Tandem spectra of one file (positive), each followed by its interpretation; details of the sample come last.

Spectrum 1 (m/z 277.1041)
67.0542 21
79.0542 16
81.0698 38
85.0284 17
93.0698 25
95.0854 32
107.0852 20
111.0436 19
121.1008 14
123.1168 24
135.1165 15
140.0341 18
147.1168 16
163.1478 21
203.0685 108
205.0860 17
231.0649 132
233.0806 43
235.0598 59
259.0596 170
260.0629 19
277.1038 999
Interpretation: C13H18NaO5+; most likely C13H18O5 as [M+Na]+. No structure assigned. Observed at 188 s.

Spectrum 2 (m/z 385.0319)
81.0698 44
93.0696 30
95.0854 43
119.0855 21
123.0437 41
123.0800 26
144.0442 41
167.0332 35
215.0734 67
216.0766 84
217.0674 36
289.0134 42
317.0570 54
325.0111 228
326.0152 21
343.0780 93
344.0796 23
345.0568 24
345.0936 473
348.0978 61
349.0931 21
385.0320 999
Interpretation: Tentative composition C14H16Cl2N2NaO5+. Another ion of the same compound would help confirm this. Observed at 188 s.

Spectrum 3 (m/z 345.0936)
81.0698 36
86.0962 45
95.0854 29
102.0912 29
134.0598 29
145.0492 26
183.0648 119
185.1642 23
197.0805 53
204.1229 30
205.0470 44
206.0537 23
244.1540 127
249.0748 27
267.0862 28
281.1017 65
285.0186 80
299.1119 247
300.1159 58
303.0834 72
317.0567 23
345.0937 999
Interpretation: Neutral losses: C2H2O to 303.0834. Low-mass fragments fit 145.0492 C6H9O4+, 102.0912 C5H12NO+, 95.0854 C7H11+, 86.0962 C5H12N+, 81.0698 C6H9+. Commonly read as 86.0962 (leucine or isoleucine immonium), though other structures fit. Observed at 189 s.

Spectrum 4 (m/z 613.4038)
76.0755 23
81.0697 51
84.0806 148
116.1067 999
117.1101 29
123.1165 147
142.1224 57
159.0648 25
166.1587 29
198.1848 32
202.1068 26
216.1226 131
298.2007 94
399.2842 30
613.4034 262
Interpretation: C32H57N2O9+; most likely C32H56N2O9 as [M+H]+. No structure assigned. Estimated probability 0.78. Observed at 190 s.
Annotated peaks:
  81.0697 C6H9+
  84.0806 C5H10N+
  116.1067 C6H14NO+
  123.1165 C9H15+
  142.1224 C8H16NO+
  216.1226 C10H18NO4+
  298.2007 C16H28NO4+
  613.4034 precursor

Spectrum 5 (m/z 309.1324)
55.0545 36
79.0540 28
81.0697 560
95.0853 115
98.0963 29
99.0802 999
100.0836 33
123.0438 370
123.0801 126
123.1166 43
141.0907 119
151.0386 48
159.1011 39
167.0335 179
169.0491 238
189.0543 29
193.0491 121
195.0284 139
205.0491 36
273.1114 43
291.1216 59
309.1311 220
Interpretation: [M+H]+ of C16H20O6; best candidate, uncertain: 11-Hydroxycurvularin, CC1CCCC(O)CC(=O)c2c(O)cc(O)cc2CC(=O)O1. Estimated probability 0.68. Observed at 191 s.
Candidates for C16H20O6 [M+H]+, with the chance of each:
  11-Hydroxycurvularin, CC1CCCC(O)CC(=O)c2c(O)cc(O)cc2CC(=O)O1, p=0.68
  Curvulone C, CC1CCCC(CC(=O)c2c(O)cc(O)cc2CC(=O)O)O1, p=0.09
  Sumalactone D, CC(O)C1CCCCC(=O)c2c(O)cc(O)cc2CC(=O)O1, p=0.04
  not listed, p=0.19
Annotated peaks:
  81.0697 C6H9+
  95.0853 C7H11+
  99.0802 C6H11O+
  123.0438 C7H7O2+
  123.0801 C8H11O+
  123.1166 C9H15+
  141.0907 C8H13O2+
  151.0386 C8H7O3+
  167.0335 C8H7O4+
  169.0491 C8H9O4+
  193.0491 C10H9O4+
  195.0284 C9H7O5+
  273.1114 C16H17O4+ (2 H2O lost)
  291.1216 C16H19O5+ (H2O lost)
  309.1311 precursor

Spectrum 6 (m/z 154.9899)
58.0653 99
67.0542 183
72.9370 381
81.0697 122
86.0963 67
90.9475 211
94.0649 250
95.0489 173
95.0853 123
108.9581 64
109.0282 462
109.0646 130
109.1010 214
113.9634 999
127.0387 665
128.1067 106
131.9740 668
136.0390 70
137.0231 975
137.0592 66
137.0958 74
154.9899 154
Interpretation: Reads as iron adduct ion (FeC4H7N2O+). Estimated probability 0.93. Observed at 193 s.

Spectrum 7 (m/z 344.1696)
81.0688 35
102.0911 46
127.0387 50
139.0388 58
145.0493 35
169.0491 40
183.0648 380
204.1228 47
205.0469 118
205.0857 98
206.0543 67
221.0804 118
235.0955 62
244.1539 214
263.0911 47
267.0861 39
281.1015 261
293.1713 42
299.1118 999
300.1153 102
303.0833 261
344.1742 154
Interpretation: Tentative composition C16H26NO7+. Another ion of the same compound would help confirm this. Estimated probability 0.82. Observed at 194 s.
Annotated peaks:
  102.0911 C5H12NO+
  127.0387 C6H7O3+
  139.0388 C7H7O3+
  169.0491 C8H9O4+
  183.0648 C9H11O4+
  204.1228 C9H18NO4+
  235.0955 C13H15O4+
  244.1539 C12H22NO4+
  263.0911 C14H15O5+ (C2H11NO2 lost)
  281.1015 C14H17O6+ (C2H9NO lost)
  299.1118 C14H19O7+ (C2H7N lost)

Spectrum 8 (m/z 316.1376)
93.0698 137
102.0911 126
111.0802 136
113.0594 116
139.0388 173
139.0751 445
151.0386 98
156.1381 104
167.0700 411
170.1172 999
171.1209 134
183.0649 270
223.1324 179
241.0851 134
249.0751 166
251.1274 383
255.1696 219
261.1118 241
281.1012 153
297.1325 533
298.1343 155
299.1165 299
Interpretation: Tentative composition C14H22NO7+. A better scan would help confirm this. Estimated probability 0.74. Observed at 195 s.
Annotated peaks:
  93.0698 C7H9+
  111.0802 C7H11O+
  113.0594 C6H9O2+
  139.0388 C7H7O3+
  139.0751 C8H11O2+
  151.0386 C8H7O3+
  156.1381 C9H18NO+
  167.0700 C9H11O3+
  170.1172 C9H16NO2+
  183.0649 C9H11O4+
  223.1324 C13H19O3+ (CH3NO4 lost)
  249.0751 C13H13O5+ (CH9NO2 lost)
  281.1012 C14H17O6+ (H2O + NH3 lost)

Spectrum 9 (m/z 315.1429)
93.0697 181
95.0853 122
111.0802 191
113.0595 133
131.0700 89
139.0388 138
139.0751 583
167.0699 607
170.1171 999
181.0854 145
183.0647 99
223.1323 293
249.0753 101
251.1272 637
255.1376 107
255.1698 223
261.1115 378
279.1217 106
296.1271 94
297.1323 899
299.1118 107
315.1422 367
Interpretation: Tentative composition C15H23O7+. Estimated probability 0.80. Observed at 195 s.
Annotated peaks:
  93.0697 C7H9+
  95.0853 C7H11+
  111.0802 C7H11O+
  113.0595 C6H9O2+
  131.0700 C6H11O3+
  139.0388 C7H7O3+
  139.0751 C8H11O2+
  167.0699 C9H11O3+
  181.0854 C10H13O3+
  183.0647 C9H11O4+
  223.1323 C13H19O3+ (C2H4O4 lost)
  249.0753 C13H13O5+ (C2H10O2 lost)
  251.1272 C14H19O4+ (CH2O2 + H2O lost)
  261.1115 C15H17O4+ (3 H2O lost)
  279.1217 C15H19O5+ (2 H2O lost)
  297.1323 C15H21O6+ (H2O lost)
  299.1118 C14H19O7+ (CH4 lost)
  315.1422 precursor

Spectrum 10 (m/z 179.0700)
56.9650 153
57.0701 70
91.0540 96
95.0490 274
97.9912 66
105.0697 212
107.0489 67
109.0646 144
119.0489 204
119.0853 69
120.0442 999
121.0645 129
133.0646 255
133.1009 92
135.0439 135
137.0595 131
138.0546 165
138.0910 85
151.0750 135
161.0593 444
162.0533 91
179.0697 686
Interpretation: C10H11O3+; most likely C10H10O3 as [M+H]+. No structure assigned. Estimated probability 0.88. Observed at 195 s.
Annotated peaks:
  91.0540 C7H7+ (C3H4O3 lost)
  95.0490 C6H7O+ (C4H4O2 lost)
  105.0697 C8H9+ (C2H2O3 lost)
  107.0489 C7H7O+ (C3H4O2 lost)
  109.0646 C7H9O+ (C3H2O2 lost)
  119.0489 C8H7O+ (C2H4O2 lost)
  121.0645 C8H9O+ (C2H2O2 lost)
  133.0646 C9H9O+ (CH2O2 lost)
  135.0439 C8H7O2+ (C2H4O lost)
  137.0595 C8H9O2+ (C2H2O lost)
  151.0750 C9H11O2+ (CO lost)
  161.0593 C10H9O2+ (H2O lost)
  179.0697 precursor

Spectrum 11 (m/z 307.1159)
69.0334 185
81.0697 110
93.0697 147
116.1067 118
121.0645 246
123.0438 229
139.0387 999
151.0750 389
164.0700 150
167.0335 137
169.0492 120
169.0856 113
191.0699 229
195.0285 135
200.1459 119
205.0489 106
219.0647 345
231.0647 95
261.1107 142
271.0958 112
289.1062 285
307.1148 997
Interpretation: Neutral losses: H2O to 289.1062, 2 H2O to 271.0958, CH2O2 to 261.1107. Low-mass fragments fit 169.0492 C8H9O4+, 139.0387 C7H7O3+, 123.0438 C7H7O2+, 121.0645 C8H9O+, 116.1067 C6H14NO+, 93.0697 C7H9+, 81.0697 C6H9+, 69.0334 C4H5O+. Observed at 196 s.

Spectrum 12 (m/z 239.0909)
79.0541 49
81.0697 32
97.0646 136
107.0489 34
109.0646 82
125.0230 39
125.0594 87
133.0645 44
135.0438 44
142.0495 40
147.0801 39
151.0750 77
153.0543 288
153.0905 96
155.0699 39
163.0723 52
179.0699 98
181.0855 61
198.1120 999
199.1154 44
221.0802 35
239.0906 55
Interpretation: The ion is C12H15O5+. A better scan would help confirm this. Some main peaks are unassigned, so the spectrum may be mixed. Observed at 196 s.

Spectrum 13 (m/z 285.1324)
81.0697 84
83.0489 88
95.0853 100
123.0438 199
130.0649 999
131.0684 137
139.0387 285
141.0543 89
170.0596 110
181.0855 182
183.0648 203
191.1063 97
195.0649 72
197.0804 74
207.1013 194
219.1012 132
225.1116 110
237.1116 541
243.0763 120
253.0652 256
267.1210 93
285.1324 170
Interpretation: Reads as calcium adduct ion (CaC8H25N2O6+). Estimated probability 0.52. Observed at 196 s.

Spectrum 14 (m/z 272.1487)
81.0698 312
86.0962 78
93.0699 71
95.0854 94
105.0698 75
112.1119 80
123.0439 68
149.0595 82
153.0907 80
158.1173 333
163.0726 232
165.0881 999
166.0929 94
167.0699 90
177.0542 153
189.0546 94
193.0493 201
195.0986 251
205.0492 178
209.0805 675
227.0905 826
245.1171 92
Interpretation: The ion is C13H22NO5+. Another ion of the same compound would help confirm this. Estimated probability 0.96. Observed at 198 s.
Annotated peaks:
  81.0698 C6H9+
  93.0699 C7H9+
  95.0854 C7H11+
  105.0698 C8H9+
  123.0439 C7H7O2+
  149.0595 C9H9O2+
  153.0907 C9H13O2+
  158.1173 C8H16NO2+
  167.0699 C9H11O3+
  177.0542 C10H9O3+ (C3H13NO2 lost)
  209.0805 C11H13O4+ (C2H9NO lost)
  227.0905 C11H15O5+ (C2H7N lost)

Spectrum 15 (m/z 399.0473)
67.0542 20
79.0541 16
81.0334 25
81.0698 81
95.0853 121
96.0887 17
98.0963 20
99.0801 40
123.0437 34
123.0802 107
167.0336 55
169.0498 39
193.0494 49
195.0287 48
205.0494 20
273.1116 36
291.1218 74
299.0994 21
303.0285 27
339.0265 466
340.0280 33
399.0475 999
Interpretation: Neutral losses: C2H4O2 to 339.0265. Low-mass fragments fit 123.0802 C8H11O+, 123.0437 C7H7O2+, 99.0801 C6H11O+, 95.0853 C7H11+, 81.0698 C6H9+, 81.0334 C5H5O+. Observed at 198 s.

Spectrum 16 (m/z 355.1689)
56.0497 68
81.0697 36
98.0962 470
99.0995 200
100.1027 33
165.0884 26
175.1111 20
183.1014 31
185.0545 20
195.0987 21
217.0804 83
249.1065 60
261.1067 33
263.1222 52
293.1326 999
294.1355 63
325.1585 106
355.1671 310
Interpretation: Tentative composition C12H24N6NaO5+. Estimated probability 0.67. Observed at 200 s.
Candidates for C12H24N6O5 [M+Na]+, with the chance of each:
  COCN(COC)c1nc(NCO)nc(N(COC)COC)n1, p=0.20
  COCNc1nc(N(CO)COC)nc(N(COC)COC)n1, p=0.15
  not listed, p=0.65
Annotated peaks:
  56.0497 C3H6N+
  98.0962 C6H12N+
  249.1065 C8H14N6NaO2+
  263.1222 C9H16N6NaO2+ (C3H8O3 lost)
  293.1326 C10H18N6NaO3+ (C2H6O2 lost)
  325.1585 C11H22N6NaO4+ (CH2O lost)
  355.1671 precursor

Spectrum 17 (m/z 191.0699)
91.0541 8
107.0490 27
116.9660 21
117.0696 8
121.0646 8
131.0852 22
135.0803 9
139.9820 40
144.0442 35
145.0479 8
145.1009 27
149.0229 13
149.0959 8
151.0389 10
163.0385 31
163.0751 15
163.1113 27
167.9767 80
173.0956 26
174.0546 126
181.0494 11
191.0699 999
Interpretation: Tentative composition C11H11O3+. A better scan would help confirm this. Observed at 201 s.

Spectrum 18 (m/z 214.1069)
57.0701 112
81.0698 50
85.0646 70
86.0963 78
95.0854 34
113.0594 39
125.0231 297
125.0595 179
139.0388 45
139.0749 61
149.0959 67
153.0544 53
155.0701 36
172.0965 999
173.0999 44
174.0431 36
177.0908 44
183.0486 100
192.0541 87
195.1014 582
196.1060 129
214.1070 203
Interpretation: Tentative composition C10H16NO4+. Estimated probability 0.78. Observed at 202 s.
Annotated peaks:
  57.0701 C4H9+
  81.0698 C6H9+
  85.0646 C5H9O+
  86.0963 C5H12N+
  125.0231 C6H5O3+ (C4H11NO lost)
  125.0595 C7H9O2+ (C3H7NO2 lost)
  139.0388 C7H7O3+ (C3H9NO lost)
  139.0749 C8H11O2+ (C2H5NO2 lost)
  153.0544 C8H9O3+ (C2H7NO lost)
  172.0965 C8H14NO3+ (C2H2O lost)
  214.1070 precursor

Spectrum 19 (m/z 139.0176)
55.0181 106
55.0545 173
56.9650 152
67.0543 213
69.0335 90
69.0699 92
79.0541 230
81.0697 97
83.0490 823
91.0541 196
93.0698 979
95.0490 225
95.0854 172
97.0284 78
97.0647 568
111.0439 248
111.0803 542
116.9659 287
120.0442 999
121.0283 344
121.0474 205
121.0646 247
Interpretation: Low-mass fragments fit 55.0545 C4H7+. Observed at 202 s.

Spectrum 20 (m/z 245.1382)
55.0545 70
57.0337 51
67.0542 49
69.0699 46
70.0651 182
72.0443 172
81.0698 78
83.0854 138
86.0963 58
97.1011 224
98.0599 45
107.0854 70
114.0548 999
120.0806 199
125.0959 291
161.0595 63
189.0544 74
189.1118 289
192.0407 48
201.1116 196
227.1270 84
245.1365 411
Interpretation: Neutral losses: C6H10O5 to 83.0854. Low-mass fragments fit 125.0959 C8H13O+, 120.0806 C8H10N+, 107.0854 C8H11+, 97.1011 C7H13+, 86.0963 C5H12N+, 83.0854 C6H11+, 81.0698 C6H9+, 72.0443 C3H6NO+, 70.0651 C4H8N+, 57.0337 C3H5O+, 55.0545 C4H7+. Commonly read as 120.0806 (phenylalanine immonium), 70.0651 (proline immonium), though other structures fit. Observed at 202 s.

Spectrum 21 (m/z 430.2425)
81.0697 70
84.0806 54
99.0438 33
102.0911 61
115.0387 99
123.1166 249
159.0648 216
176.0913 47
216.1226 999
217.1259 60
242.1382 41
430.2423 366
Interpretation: Likely COC(=O)CCC(=O)OCCN1C(C)(C)CC(OC(=O)CCC(=O)OC)CC1(C)C (C21H35NO8, [M+H]+). Class: Carboxylic acids and derivatives. Estimated probability 0.78. Observed at 203 s.
Candidates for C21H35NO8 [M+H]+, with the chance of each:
  COC(=O)CCC(=O)OCCN1C(C)(C)CC(OC(=O)CCC(=O)OC)CC1(C)C, p=0.78
  not listed, p=0.22
Annotated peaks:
  81.0697 C6H9+
  84.0806 C5H10N+ tetrahydropyridinium (piperidine type)
  102.0911 C5H12NO+
  115.0387 C5H7O3+ (*C(=O)CCC(=O)OC)
  123.1166 C9H15+
  159.0648 C7H11O4+ (*CCOC(=O)CCC(=O)OC)
  176.0913 C7H14NO4+
  216.1226 C10H18NO4+
  242.1382 C12H20NO4+
  430.2423 precursor

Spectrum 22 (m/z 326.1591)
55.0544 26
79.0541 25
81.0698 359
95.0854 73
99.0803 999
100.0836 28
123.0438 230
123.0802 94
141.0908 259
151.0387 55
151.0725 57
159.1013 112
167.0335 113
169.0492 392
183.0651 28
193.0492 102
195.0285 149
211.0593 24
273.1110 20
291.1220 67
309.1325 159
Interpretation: [M+NH4]+ of C16H20O6; best candidate, uncertain: 11-Hydroxycurvularin, CC1CCCC(O)CC(=O)c2c(O)cc(O)cc2CC(=O)O1. Estimated probability 0.51. Observed at 203 s.
Candidates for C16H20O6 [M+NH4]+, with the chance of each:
  11-Hydroxycurvularin, CC1CCCC(O)CC(=O)c2c(O)cc(O)cc2CC(=O)O1, p=0.51
  Sumalactone A, CC(O)CC1CCCC(=O)c2c(O)cc(O)cc2CC(=O)O1, p=0.04
  Curvulone C, CC1CCCC(CC(=O)c2c(O)cc(O)cc2CC(=O)O)O1, p=0.03
  not listed, p=0.42
Annotated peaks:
  81.0698 C6H9+
  95.0854 C7H11+
  99.0803 C6H11O+
  123.0438 C7H7O2+
  123.0802 C8H11O+
  141.0908 C8H13O2+
  151.0387 C8H7O3+
  159.1013 C8H15O3+
  167.0335 C8H7O4+
  169.0492 C8H9O4+
  193.0492 C10H9O4+
  195.0285 C9H7O5+
  291.1220 C16H19O5+ (H2O + NH3 lost)
  309.1325 C16H21O6+ (NH3 lost)

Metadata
Source: Alternaria
Instrument: Q Exactive
Run details: method: C18 reverse phase, positive ESI, Q Exactive; time: 3 weeks; extract: ethyl acetate; material: fungal culture extract
Project: Chemical and Genetic Fungal Diversity
